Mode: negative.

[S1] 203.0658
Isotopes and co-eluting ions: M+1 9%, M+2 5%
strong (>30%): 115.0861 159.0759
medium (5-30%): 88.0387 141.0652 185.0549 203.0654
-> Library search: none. No confident formula. Mass differences fit H2O to 185.0549, CO2 to 159.0759. RT 424 s. Energy setting: 35.

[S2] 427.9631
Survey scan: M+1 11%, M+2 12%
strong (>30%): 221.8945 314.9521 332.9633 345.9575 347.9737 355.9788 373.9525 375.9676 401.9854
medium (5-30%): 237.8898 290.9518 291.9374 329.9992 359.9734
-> Reads as inorganic or metal-containing ion. Estimated probability 0.80. RT 489 s. Energy setting: 35.

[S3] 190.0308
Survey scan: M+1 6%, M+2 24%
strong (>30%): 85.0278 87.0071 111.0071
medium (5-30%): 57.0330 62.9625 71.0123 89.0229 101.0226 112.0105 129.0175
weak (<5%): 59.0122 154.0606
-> Reads as multiply charged ion. Another ion of the same compound would help confirm this. Estimated probability 0.90. RT 433 s. Energy setting: 35.

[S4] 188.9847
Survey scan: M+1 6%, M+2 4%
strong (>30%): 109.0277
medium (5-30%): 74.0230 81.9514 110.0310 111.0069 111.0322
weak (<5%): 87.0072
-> C6H5O5S-; most likely C6H6O5S as [M-H]-. No structure assigned. Some main peaks are unassigned, so the spectrum may be mixed. RT 150 s. Energy setting: 35.

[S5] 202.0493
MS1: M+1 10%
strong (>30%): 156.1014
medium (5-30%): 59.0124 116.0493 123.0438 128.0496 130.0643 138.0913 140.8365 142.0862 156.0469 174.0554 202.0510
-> Ion formula C11H8NO3-; adduct and structure open. A better scan would help confirm this. RT 181 s. Energy setting: 35.

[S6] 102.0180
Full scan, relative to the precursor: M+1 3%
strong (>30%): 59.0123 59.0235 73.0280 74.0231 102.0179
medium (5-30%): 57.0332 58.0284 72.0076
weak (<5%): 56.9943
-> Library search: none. No confident formula. Mass differences fit CO to 74.0231, CH2O to 72.0076, HNCO to 59.0123, CO2 to 58.0284. RT 317 s. Energy setting: 35.

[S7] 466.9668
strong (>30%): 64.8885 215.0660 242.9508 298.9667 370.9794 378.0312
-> Reads as inorganic or metal-containing ion. Estimated probability 0.65. RT 514 s. Energy setting: 35.

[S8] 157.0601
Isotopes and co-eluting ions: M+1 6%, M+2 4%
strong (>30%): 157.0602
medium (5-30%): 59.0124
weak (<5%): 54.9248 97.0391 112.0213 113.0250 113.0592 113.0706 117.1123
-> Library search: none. No confident formula. Mass differences fit CO2 to 113.0706, C2H4O2 to 97.0391. RT 314 s. Energy setting: 35.

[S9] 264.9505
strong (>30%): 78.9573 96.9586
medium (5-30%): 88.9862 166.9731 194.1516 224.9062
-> Best ion formula, uncertain: C3H7O10P2-. Some main peaks are unassigned, so the spectrum may be mixed. The spectrum may be mixed. RT 615 s. Energy setting: 40.

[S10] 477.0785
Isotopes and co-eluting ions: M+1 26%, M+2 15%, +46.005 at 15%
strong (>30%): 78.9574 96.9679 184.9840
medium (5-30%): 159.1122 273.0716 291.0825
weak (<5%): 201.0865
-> Reads as inorganic or metal-containing ion. Estimated probability 0.80. RT 599 s. Energy setting: 35.

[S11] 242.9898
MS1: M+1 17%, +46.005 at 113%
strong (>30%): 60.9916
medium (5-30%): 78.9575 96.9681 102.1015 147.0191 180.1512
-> Ion formula C6H8ClO8-; adduct and structure open. Another ion of the same compound would help confirm this. Some main peaks are unassigned, so the spectrum may be mixed. RT 540 s. Energy setting: 40.

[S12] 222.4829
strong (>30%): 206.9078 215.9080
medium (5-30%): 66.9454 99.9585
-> Reads as multiply charged ion. Another ion of the same compound would help confirm this. Estimated probability 0.90. RT 592 s. Energy setting: 35.

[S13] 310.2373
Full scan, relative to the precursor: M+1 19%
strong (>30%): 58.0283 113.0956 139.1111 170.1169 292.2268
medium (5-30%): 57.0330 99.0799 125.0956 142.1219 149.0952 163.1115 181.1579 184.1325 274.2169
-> C18H32NO3-; most likely C18H33NO3 as [M-H]-. No structure assigned. Some main peaks are unassigned, so the spectrum may be mixed. RT 104 s. Energy setting: 35.

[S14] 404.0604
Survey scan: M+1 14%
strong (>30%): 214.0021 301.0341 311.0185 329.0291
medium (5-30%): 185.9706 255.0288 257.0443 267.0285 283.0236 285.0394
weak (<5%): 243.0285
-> Best ion formula, uncertain: C18H14NO10-. Estimated probability 0.66. RT 476 s. Energy setting: 35.
Peak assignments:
243.0285 C13H7O5- loss of C5H7NO5
257.0443 C14H9O5- loss of C4H5NO5
285.0394 C15H9O6- loss of C3H5NO4
301.0341 C15H9O7- loss of C3H5NO3
329.0291 C16H9O8- loss of C2H5NO2

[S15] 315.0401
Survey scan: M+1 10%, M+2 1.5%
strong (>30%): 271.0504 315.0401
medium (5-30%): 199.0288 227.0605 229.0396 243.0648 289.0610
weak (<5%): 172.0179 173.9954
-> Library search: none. No confident formula. Mass differences fit CO2 to 271.0504, C3H2O3 to 229.0396. RT 501 s. Energy setting: 40.

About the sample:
Species: Mus musculus
Instrument: Thermo Q Exactive Orbitrap
Health: normal pregnancy (euglycemic)
Treatment: 13C-glucose infusion of dam for 3 hours
Genotype: wild type dam
Time: embryonic day 12
Material: maternal serum
Sample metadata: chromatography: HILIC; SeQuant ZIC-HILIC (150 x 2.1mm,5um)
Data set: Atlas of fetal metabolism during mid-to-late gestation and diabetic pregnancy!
